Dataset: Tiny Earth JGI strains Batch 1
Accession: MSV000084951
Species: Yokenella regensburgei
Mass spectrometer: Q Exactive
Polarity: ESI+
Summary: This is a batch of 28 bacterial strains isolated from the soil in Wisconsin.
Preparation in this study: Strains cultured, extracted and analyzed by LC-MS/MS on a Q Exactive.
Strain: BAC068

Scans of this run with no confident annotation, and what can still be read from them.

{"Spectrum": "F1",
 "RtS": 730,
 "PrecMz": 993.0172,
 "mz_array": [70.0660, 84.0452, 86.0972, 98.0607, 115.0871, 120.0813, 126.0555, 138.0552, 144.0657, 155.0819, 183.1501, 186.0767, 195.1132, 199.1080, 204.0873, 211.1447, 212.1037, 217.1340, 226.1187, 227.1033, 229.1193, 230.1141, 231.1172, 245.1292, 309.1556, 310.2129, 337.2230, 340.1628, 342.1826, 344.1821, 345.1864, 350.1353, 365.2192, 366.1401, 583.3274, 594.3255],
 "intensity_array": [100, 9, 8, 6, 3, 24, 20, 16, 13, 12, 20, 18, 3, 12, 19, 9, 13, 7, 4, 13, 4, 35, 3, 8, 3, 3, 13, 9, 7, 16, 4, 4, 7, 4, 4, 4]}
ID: Fragments with one fitting formula: 155.0819 C7H11N2O2+, 144.0657 C6H10NO3+, 138.0552 C7H8NO2+, 126.0555 C6H8NO2+, 120.0813 C8H10N+, 98.0607 C5H8NO+, 86.0972 C5H12N+, 84.0452 C4H6NO+. Formula: undetermined. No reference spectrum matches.

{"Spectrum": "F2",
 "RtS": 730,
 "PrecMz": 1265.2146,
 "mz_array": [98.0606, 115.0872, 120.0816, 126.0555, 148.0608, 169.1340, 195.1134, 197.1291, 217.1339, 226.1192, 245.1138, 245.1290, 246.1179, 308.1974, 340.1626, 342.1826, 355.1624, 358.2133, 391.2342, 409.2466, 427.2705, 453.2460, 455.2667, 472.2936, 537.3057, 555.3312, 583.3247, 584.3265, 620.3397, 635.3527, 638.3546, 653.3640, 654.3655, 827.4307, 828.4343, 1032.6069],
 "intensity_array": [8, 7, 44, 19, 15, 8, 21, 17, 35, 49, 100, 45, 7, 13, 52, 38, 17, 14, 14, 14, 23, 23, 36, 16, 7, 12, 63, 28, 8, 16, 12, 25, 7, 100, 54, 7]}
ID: Fragments with one fitting formula: 169.1340 C9H17N2O+, 148.0608 C5H10NO4+, 126.0555 C6H8NO2+, 120.0816 C8H10N+, 115.0872 C5H11N2O+, 98.0606 C5H8NO+. Formula: undetermined. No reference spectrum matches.

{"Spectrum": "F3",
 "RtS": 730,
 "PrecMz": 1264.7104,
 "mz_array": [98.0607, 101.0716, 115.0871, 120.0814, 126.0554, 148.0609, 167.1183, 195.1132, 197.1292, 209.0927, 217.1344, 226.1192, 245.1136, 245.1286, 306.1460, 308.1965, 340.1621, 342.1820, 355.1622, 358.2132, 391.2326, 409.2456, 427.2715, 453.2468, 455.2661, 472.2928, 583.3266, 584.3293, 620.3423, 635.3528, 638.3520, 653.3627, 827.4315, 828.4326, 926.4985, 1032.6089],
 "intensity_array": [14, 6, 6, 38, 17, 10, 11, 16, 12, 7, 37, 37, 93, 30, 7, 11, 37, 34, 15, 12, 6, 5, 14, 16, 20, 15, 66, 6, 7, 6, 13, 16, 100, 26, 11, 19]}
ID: Fragments with one fitting formula: 167.1183 C9H15N2O+, 148.0609 C5H10NO4+, 126.0554 C6H8NO2+, 120.0814 C8H10N+, 115.0871 C5H11N2O+, 101.0716 C4H9N2O+, 98.0607 C5H8NO+. Formula: undetermined. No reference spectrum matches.
